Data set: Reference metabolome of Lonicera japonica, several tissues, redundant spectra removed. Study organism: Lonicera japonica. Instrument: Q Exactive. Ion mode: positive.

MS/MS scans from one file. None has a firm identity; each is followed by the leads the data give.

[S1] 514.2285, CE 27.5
69.034 77 "C4H5O+"; 85.029 70 "C4H5O2+"; 91.055 37; 94.065 49 "C6H8N+"; 97.029 48 "C5H5O2+"; 105.071 37; 107.050 37; 109.029 39; 110.061 61 "C6H8NO+"; 123.068 51; 124.076 56 "C7H10NO+"; 135.044 57 "C8H7O2+"; 136.076 79 "C8H10NO+"; 162.091 41 "C10H12NO+"; 180.102 202 "C10H14NO2+"; 204.102 35; 214.124 42 "C14H16NO+"; 232.097 141 "C13H14NO3+"; 232.132 56; 250.107 247 "C13H16NO4+"; 256.133 49 "C16H18NO2+"; 274.143 41 "C16H20NO3+"; 284.128 80; 302.139 224 "C17H20NO4+"; 320.149 426 "C17H22NO5+ (C7H14O6 lost)"; 334.164 139; 352.175 999 "C18H26NO6+ (C6H10O5 lost)"; 514.228 40 "precursor"
Which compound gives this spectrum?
Ion C24H36NO11+, likely [M+H]+ of C24H35NO11; structure open.

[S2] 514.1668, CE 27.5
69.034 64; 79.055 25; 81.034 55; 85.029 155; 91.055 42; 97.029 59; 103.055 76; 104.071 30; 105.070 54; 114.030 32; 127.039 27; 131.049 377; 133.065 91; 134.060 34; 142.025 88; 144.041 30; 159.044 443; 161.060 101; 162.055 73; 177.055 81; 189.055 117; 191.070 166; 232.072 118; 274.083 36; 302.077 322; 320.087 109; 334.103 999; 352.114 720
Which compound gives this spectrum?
Losses from the precursor: C6H12O6 to 334.103. By mass alone: 105.070 C8H9+, 103.055 C8H7+, 97.029 C5H5O2+, 85.029 C4H5O2+. Tentative formulas, best first: C21H28N3O12+, score 0.26. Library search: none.

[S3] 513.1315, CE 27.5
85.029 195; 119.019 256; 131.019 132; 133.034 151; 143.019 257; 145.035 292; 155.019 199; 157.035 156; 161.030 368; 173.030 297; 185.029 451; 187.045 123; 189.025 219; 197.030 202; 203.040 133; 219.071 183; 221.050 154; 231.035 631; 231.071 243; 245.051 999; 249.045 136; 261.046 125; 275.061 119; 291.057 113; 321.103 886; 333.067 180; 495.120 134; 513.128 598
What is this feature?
By mass alone: 85.029 C4H5O2+. Formula: undetermined. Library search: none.

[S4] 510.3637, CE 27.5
55.018 66 "C3H3O+"; 55.055 135 "C4H7+"; 57.071 727 "C4H9+"; 67.055 297 "C5H7+"; 69.034 90 "C4H5O+"; 69.071 201 "C5H9+"; 71.086 631 "C5H11+"; 79.055 72 "C6H7+"; 81.071 389 "C6H9+"; 83.086 278 "C6H11+"; 85.029 100 "C4H5O2+"; 85.102 302 "C6H13+"; 95.086 497 "C7H11+"; 97.029 132 "C5H5O2+"; 97.102 234 "C7H13+"; 104.107 83; 109.102 237 "C8H13+"; 123.117 133 "C9H15+"; 127.039 148 "C6H7O3+"; 145.049 137 "C6H9O4+"; 151.147 68; 184.073 67; 239.237 748 "C16H31O+"; 313.274 999 "C19H37O3+ (C6H15NO6 lost)"; 331.284 153; 359.388 71; 383.279 213 "C22H39O5+ (C3H13NO4 lost)"; 401.290 478 "C22H41O6+ (C3H11NO3 lost)"
What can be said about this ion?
Tentatively CCCCCCCCCCCCCCCC(=O)OCC1OC(OCC(O)CO)C(O)C(O)C1O or a related isomer (C25H48O9, [M+NH4]+).
Ranked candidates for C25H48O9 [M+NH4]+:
CCCCCCCCCCCCCCCC(=O)OCC1OC(OCC(O)CO)C(O)C(O)C1O (23%)
none of these (77%)

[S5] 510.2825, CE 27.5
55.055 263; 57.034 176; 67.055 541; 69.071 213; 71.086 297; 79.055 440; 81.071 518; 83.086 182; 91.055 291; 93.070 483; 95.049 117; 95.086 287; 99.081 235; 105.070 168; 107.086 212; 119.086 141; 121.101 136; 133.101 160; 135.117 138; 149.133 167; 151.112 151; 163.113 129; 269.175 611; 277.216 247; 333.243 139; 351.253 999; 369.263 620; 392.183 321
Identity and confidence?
Losses from the precursor: C2H8NO4P to 369.263. By mass alone: 163.113 C11H15O+, 151.112 C10H15O+, 149.133 C11H17+, 135.117 C10H15+, 133.101 C10H13+, 121.101 C9H13+, 119.086 C9H11+, 107.086 C8H11+, 105.070 C8H9+, 99.081 C6H11O+, 95.086 C7H11+, 95.049 C6H7O+, 93.070 C7H9+, 91.055 C7H7+, 83.086 C6H11+, 81.071 C6H9+, 79.055 C6H7+. Tentative formulas, best first: C23H45NO9P+, score 0.40; C28H41NNaO6+, score 0.12. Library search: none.

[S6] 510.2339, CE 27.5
57.034 21; 73.029 25; 91.055 33; 103.055 73 "C8H7+"; 117.070 25; 122.036 20; 131.049 159 "C9H7O+"; 137.060 260 "C8H9O2+"; 138.063 24; 151.075 118 "C9H11O2+"; 161.059 31; 163.075 398 "C10H11O2+"; 175.075 27; 177.091 999 "C11H13O2+"; 189.091 35; 195.081 29; 195.102 27; 221.117 123 "C13H17O3+"; 227.107 36; 255.102 25; 287.129 41 "C17H19O4+"; 313.144 39; 331.154 135 "C19H23O5+ (C6H13NO5 lost)"
Annotation?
Tentatively COc1cc(C2Oc3c(OC)cc(CCCO)cc3C2COC2OCC(O)C(O)C2O)ccc1O or a related isomer (C25H32O10, [M+NH4]+).
Ranked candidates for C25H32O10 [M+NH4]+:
COc1cc(C2Oc3c(OC)cc(CCCO)cc3C2COC2OCC(O)C(O)C2O)ccc1O (37%)
COc1cc(C2Oc3c(OC)cc(CCCO)cc3C2COC2OC(CO)C(O)C2O)ccc1O (3%)
COc1cc(C2Oc3c(OC)cc(CCCOC4OCC(O)C(O)C4O)cc3C2CO)ccc1O (in silico) (3%)
none of these (57%)

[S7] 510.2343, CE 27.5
71.034 30; 73.029 105 "C3H5O2+"; 91.055 59 "C7H7+"; 93.070 32; 103.054 76 "C8H7+"; 117.070 27; 121.102 41 "C9H13+"; 131.049 204 "C9H7O+"; 137.060 297 "C8H9O2+"; 151.076 165 "C9H11O2+"; 157.065 32; 161.060 50 "C10H9O2+"; 163.076 416 "C10H11O2+"; 167.071 27; 175.075 34; 177.091 999 "C11H13O2+"; 189.091 40 "C12H13O2+"; 195.082 30; 195.102 50 "C11H15O3+"; 221.118 191 "C13H17O3+"; 227.106 46 "C15H15O2+"; 255.100 31; 285.110 32; 287.128 48 "C17H19O4+"; 311.128 37; 313.144 39; 331.154 243; 343.154 49 "C20H23O5+ (C5H13NO5 lost)"
Identity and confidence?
Tentatively COc1cc(C2Oc3c(OC)cc(CCCO)cc3C2COC2OCC(O)C(O)C2O)ccc1O or a related isomer (C25H32O10, [M+NH4]+).
Ranked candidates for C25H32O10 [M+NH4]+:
COc1cc(C2Oc3c(OC)cc(CCCO)cc3C2COC2OCC(O)C(O)C2O)ccc1O (37%)
COc1cc(C2Oc3c(OC)cc(CCCO)cc3C2COC2OC(CO)C(O)C2O)ccc1O (3%)
COc1cc(C2Oc3c(OC)cc(CCCOC4OCC(O)C(O)C4O)cc3C2CO)ccc1O (in silico) (3%)
none of these (57%)

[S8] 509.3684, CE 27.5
55.055 360 "C4H7+"; 57.071 139 "C4H9+"; 67.055 461 "C5H7+"; 69.071 569 "C5H9+"; 79.055 420 "C6H7+"; 81.034 153 "C5H5O+"; 81.071 999 "C6H9+"; 83.086 344 "C6H11+"; 85.029 133 "C4H5O2+"; 91.055 294 "C7H7+"; 93.070 450 "C7H9+"; 95.050 172 "C6H7O+"; 95.086 796 "C7H11+"; 97.102 216 "C7H13+"; 105.070 173 "C8H9+"; 107.086 315 "C8H11+"; 109.102 557 "C8H13+"; 111.117 137 "C8H15+"; 119.086 126 "C9H11+"; 121.101 216 "C9H13+"; 123.117 284 "C9H15+"; 135.117 156 "C10H15+"; 137.059 211 "C8H9O2+"; 137.133 136 "C10H17+"; 149.133 321 "C11H17+"; 209.117 190 "C12H17O3+"; 275.275 180; 293.284 477
Which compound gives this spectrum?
Tentative composition C26H53O9+.

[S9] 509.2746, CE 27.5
55.055 459 "C4H7+"; 67.055 485 "C5H7+"; 79.055 512 "C6H7+"; 81.034 749 "C5H5O+"; 81.071 642 "C6H9+"; 83.050 180 "C5H7O+"; 83.086 389 "C6H11+"; 85.029 377 "C4H5O2+"; 91.055 830 "C7H7+"; 93.070 506 "C7H9+"; 95.050 357 "C6H7O+"; 95.086 296 "C7H11+"; 99.008 203 "C4H3O3+"; 105.070 524 "C8H9+"; 107.050 220 "C7H7O+"; 107.086 250 "C8H11+"; 111.081 182 "C7H11O+"; 119.086 307 "C9H11+"; 131.086 174 "C10H11+"; 133.101 573 "C10H13+"; 147.117 186 "C11H15+"; 150.092 184; 151.112 175 "C10H15O+"; 157.101 178 "C12H13+"; 161.096 267 "C11H13O+"; 193.122 647 "C12H17O2+"; 211.133 741 "C12H19O3+"; 509.275 999 "precursor"
Best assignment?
Tentative composition C27H41O9+.

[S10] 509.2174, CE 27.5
91.055 164 "C7H7+"; 107.050 74 "C7H7O+"; 119.049 73 "C8H7O+"; 121.065 66 "C8H9O+"; 122.037 78; 129.070 88 "C10H9+"; 131.050 70 "C9H7O+"; 137.060 999 "C8H9O2+"; 149.059 57 "C9H9O2+"; 151.075 456 "C9H11O2+"; 161.060 462 "C10H9O2+"; 161.096 103 "C11H13O+"; 163.075 92 "C10H11O2+"; 175.076 209 "C11H11O2+"; 189.091 295 "C12H13O2+"; 195.102 200 "C11H15O3+"; 207.101 214 "C12H15O3+"; 249.092 79 "C17H13O2+"; 265.085 96; 277.087 73 "C18H13O3+"; 285.112 83 "C17H17O4+"; 297.112 157 "C18H17O4+"; 311.127 160; 323.128 70 "C20H19O4+ (C9H14O4 lost)"; 337.144 159 "C21H21O4+ (C8H12O4 lost)"; 355.155 120 "C21H23O5+ (C8H10O3 lost)"; 367.155 64 "C22H23O5+ (C7H10O3 lost)"; 509.221 70 "precursor"
Which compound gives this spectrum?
Ion C29H33O8+, likely [M+H]+ of C29H32O8; structure open.

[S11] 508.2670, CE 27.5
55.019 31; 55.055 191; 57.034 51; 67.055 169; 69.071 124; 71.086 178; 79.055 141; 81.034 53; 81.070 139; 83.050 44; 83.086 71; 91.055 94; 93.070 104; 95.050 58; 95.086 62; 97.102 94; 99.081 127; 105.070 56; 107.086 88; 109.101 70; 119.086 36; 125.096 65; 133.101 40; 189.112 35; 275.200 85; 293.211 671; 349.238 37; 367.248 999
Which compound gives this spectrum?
By mass alone: 125.096 C8H13O+, 109.101 C8H13+, 107.086 C8H11+, 105.070 C8H9+, 99.081 C6H11O+, 97.102 C7H13+, 95.086 C7H11+, 95.050 C6H7O+, 93.070 C7H9+, 91.055 C7H7+, 83.086 C6H11+, 81.070 C6H9+, 81.034 C5H5O+, 79.055 C6H7+. Tentative formulas, best first: C23H43NO9P+, score 0.21. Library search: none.

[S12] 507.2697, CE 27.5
55.055 55 "C4H7+"; 57.034 59 "C3H5O+"; 57.071 206 "C4H9+"; 67.055 134 "C5H7+"; 69.071 64 "C5H9+"; 71.086 124 "C5H11+"; 79.055 58 "C6H7+"; 81.034 54 "C5H5O+"; 81.071 130 "C6H9+"; 82.037 22; 83.086 95 "C6H11+"; 85.102 95 "C6H13+"; 91.055 37; 93.071 53 "C7H9+"; 95.086 124 "C7H11+"; 97.102 32; 105.070 20; 107.086 42 "C8H11+"; 109.101 65 "C8H13+"; 119.086 24; 123.117 25; 147.117 23; 176.993 35; 195.003 999 "C3H9NaO6P+"; 213.001 39; 313.274 307 "C19H37O3+ (C3H8NaO6P lost)"; 489.356 25; 507.271 126 "precursor"
Annotation?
Likely the lipid LPG 16:0 (C22H45O9P, [M+Na]+).

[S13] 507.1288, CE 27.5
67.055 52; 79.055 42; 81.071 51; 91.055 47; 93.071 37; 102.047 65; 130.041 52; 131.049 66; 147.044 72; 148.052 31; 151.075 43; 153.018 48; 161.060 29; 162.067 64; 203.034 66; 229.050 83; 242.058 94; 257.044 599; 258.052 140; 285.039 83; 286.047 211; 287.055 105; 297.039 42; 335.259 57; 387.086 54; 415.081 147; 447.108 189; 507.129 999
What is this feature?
Losses from the precursor: C2H4O2 to 447.108. By mass alone: 93.071 C7H9+, 91.055 C7H7+, 81.071 C6H9+, 79.055 C6H7+. Formula: undetermined. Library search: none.

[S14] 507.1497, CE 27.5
255.065 102 "C15H11O4+"; 256.073 54; 284.068 72; 287.055 21; 299.055 131 "C16H11O6+"; 301.070 29; 311.055 34; 315.050 122 "C16H11O7+ (C8H16O5 lost)"; 329.065 67 "C17H13O7+ (C7H14O5 lost)"; 345.097 999 "C18H17O7+ (C6H10O5 lost)"; 346.100 24
What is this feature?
Tentatively COc1cc(OC)c2c(=O)c(OC)c(-c3ccc(O)c(OC4OC(CO)C(O)C(O)C4O)c3)oc2c1 or a related isomer (C24H26O12, [M+H]+). Class: Flavonoids.

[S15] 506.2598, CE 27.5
55.055 154 "C4H7+"; 67.055 194 "C5H7+"; 69.034 286 "C4H5O+"; 69.070 159 "C5H9+"; 71.050 101 "C4H7O+"; 81.071 696 "C6H9+"; 85.029 345 "C4H5O2+"; 85.065 102 "C5H9O+"; 91.055 177 "C7H7+"; 93.070 197 "C7H9+"; 95.050 133 "C6H7O+"; 95.086 280 "C7H11+"; 97.029 535 "C5H5O2+"; 105.071 119 "C8H9+"; 123.117 999 "C9H15+"; 124.076 139 "C7H10NO+"; 137.060 597 "C8H9O2+"; 151.075 470 "C9H11O2+"; 163.076 165 "C10H11O2+"; 169.122 246 "C10H17O2+"; 187.132 153 "C10H19O3+"; 212.164 673 "C12H22NO2+"; 283.155 204 "C15H23O5+"; 287.054 109; 301.165 889 "C15H25O6+"; 344.208 195 "C17H30NO6+ (C6H10O5 lost)"; 374.222 141; 506.260 365 "precursor"
Which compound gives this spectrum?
Tentative composition C23H40NO11+.
